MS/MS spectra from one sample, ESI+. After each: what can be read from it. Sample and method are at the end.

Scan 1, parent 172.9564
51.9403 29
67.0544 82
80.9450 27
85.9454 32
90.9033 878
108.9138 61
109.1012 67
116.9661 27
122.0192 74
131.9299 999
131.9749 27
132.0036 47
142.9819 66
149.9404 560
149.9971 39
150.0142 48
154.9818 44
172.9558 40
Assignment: Likely inorganic or metal-containing ion. It comes off at 118 s.

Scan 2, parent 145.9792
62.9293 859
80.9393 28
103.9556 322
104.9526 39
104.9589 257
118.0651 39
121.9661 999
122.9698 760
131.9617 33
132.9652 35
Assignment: Likely inorganic or metal-containing ion. It comes off at 125 s.

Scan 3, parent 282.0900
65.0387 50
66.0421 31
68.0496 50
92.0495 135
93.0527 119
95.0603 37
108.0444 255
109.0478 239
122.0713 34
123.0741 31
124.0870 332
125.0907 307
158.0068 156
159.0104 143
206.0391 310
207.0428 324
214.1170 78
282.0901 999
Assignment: Low-mass fragments fit 124.0870 C6H10N3+, 122.0713 C6H8N3+, 108.0444 C6H6NO+, 95.0603 C5H7N2+, 92.0495 C6H6N+, 68.0496 C4H6N+, 65.0387 C5H5+. No confident formula. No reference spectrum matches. It comes off at 139 s.

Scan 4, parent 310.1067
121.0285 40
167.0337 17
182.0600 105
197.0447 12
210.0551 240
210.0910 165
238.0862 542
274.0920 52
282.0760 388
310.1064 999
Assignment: Ion formula probably C18H16NO4+. It comes off at 135 s.
Annotated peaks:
121.0285 = C7H5O2+ (loss of C11H11NO2)
182.0600 = C12H8NO+ (loss of C6H8O3)
210.0551 = C13H8NO2+ (loss of C5H8O2)
210.0910 = C14H12NO+ (loss of C4H4O3)
238.0862 = C15H12NO2+ (loss of C3H4O2)
282.0760 = C16H12NO4+ (loss of C2H4)
310.1064 = precursor

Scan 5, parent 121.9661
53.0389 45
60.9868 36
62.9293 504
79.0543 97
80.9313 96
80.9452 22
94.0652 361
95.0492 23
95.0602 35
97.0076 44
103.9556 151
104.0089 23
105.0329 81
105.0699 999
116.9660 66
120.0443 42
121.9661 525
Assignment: Precursor loses H2O to 103.9556. No confident formula. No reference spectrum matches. It comes off at 116 s.

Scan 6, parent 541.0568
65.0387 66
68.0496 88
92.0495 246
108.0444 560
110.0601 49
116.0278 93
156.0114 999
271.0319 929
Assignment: The ion at 271.0319 would be the monomer if this is a proton-bound dimer. Low-mass fragments fit 108.0444 C6H6NO+, 92.0495 C6H6N+, 68.0496 C4H6N+, 65.0387 C5H5+. No confident formula. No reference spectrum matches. It comes off at 138 s.

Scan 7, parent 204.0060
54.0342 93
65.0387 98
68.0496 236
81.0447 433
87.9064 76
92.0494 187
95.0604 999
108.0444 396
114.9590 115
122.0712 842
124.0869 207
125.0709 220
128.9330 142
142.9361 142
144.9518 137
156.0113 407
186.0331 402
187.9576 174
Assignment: Low-mass fragments fit 108.0444 C6H6NO+, 92.0494 C6H6N+, 81.0447 C4H5N2+, 68.0496 C4H6N+, 65.0387 C5H5+, 54.0342 C3H4N+. No confident formula. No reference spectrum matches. It comes off at 138 s.

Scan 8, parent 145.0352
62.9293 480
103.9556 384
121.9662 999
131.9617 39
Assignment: Likely inorganic or metal-containing ion. It comes off at 132 s.

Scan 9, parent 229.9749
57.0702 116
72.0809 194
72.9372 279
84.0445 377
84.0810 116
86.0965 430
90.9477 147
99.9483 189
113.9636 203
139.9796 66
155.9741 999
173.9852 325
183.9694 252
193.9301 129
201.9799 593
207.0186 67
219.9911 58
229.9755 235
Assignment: Probably not a sample metabolite as such: iron adduct ion, FeC6H8NO5+. It comes off at 99 s.

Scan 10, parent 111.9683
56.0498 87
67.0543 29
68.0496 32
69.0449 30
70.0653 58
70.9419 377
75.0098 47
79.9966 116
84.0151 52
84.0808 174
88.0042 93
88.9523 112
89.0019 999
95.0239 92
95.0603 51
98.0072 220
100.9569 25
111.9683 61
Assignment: No confident formula. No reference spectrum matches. It comes off at 130 s.

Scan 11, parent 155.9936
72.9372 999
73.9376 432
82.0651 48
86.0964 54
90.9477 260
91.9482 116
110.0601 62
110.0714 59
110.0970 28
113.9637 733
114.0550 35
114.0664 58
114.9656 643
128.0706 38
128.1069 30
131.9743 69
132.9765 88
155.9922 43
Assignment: Likely inorganic or metal-containing ion. It comes off at 133 s.

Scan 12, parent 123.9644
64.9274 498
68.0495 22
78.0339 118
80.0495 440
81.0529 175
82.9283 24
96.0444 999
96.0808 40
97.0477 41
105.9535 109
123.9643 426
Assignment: Precursor loses H2O to 105.9535. No confident formula. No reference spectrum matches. It comes off at 134 s.

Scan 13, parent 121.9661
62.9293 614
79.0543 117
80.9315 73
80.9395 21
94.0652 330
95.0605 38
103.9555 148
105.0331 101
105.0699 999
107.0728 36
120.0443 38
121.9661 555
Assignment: Precursor loses H2O to 103.9555. No confident formula. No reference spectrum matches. It comes off at 140 s.

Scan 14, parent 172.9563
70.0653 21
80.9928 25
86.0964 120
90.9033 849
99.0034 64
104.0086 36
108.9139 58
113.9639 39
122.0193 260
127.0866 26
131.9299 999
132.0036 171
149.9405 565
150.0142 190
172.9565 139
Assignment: Likely inorganic or metal-containing ion. It comes off at 143 s.

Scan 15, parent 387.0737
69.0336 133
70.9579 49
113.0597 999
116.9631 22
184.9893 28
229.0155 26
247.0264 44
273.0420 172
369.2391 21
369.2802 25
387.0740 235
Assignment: Low-mass fragments fit 113.0597 C6H9O2+, 69.0336 C4H5O+. No confident formula. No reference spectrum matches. It comes off at 103 s.

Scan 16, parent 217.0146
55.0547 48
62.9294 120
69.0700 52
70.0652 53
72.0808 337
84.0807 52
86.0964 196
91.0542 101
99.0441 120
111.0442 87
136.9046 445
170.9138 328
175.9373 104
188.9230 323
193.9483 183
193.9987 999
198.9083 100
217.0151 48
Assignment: Probably not a sample metabolite as such: iron adduct ion, FeC5H11N3O3+. It comes off at 91 s.

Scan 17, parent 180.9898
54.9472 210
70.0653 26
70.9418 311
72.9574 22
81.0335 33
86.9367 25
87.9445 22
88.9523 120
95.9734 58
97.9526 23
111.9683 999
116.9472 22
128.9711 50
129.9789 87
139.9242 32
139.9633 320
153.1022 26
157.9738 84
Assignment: Likely inorganic or metal-containing ion. It comes off at 114 s.

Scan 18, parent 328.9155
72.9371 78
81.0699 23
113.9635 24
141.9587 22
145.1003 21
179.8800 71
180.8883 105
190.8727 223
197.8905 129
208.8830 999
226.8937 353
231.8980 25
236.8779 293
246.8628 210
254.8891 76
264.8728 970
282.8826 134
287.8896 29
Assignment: Likely inorganic or metal-containing ion. It comes off at 120 s.

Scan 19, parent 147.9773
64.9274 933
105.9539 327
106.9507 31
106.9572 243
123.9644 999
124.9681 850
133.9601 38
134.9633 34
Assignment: Likely inorganic or metal-containing ion. It comes off at 137 s.

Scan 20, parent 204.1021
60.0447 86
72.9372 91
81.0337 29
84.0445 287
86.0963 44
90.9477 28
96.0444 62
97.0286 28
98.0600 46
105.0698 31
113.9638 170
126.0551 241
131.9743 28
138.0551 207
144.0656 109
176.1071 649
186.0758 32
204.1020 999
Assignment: Ion formula probably C12H14NO2+. It comes off at 109 s.
Annotated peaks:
60.0447 = C2H6NO+ (loss of C10H8O)
81.0337 = C5H5O+ (loss of C7H9NO)
84.0445 = C4H6NO+ (loss of C8H8O)
96.0444 = C5H6NO+ (loss of C7H8O)
97.0286 = C5H5O2+ (loss of C7H9N)
98.0600 = C5H8NO+ (loss of C7H6O)
105.0698 = C8H9+ (loss of C4H5NO2)
126.0551 = C6H8NO2+ (loss of C6H6)
138.0551 = C7H8NO2+ (loss of C5H6)
176.1071 = C11H14NO+ (loss of CO)
204.1020 = precursor

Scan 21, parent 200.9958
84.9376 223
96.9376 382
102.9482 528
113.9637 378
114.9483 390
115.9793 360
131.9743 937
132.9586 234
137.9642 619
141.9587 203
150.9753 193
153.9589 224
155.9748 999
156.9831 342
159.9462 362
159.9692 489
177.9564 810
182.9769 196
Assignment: Likely inorganic or metal-containing ion. It comes off at 98 s.

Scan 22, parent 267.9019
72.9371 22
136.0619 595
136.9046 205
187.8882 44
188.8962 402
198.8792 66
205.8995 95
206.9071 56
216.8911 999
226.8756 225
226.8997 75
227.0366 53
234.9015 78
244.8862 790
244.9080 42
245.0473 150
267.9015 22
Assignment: Likely inorganic or metal-containing ion. It comes off at 91 s.

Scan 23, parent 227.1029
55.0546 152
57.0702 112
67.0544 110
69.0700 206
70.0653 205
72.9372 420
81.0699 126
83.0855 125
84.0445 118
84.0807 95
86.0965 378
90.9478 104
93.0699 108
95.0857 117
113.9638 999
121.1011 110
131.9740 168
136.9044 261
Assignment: Ion formula probably C10H15N2O4+. Another ion of the same compound would help confirm this. It comes off at 96 s.

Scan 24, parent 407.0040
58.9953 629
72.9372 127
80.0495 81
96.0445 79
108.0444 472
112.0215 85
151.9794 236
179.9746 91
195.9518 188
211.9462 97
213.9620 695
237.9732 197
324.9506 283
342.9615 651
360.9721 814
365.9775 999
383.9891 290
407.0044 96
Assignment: Likely inorganic or metal-containing ion. It comes off at 139 s.

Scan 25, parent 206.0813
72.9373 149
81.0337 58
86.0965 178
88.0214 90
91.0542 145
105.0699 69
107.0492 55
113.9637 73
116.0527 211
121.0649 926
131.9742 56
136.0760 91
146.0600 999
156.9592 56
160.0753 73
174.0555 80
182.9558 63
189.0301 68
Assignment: Likely formula C11H11NO3 ([M+H]+, ion C11H12NO3+). It comes off at 91 s.
Annotated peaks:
81.0337 = C5H5O+ (loss of C6H7NO2)
91.0542 = C7H7+ (loss of C4H5NO3)
105.0699 = C8H9+ (loss of C3H3NO3)
107.0492 = C7H7O+ (loss of C4H5NO2)
121.0649 = C8H9O+ (loss of C3H3NO2)
136.0760 = C8H10NO+ (loss of C3H2O2)
146.0600 = C9H8NO+ (loss of C2H4O2)
160.0753 = C10H10NO+ (loss of CH2O2)
174.0555 = C10H8NO2+ (loss of CH4O)

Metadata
Organism or sample type: Mus musculus
Acquired on: Q Exactive
Method: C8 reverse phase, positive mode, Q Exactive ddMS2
Project: Mice GIMap Small-Intestine Positive
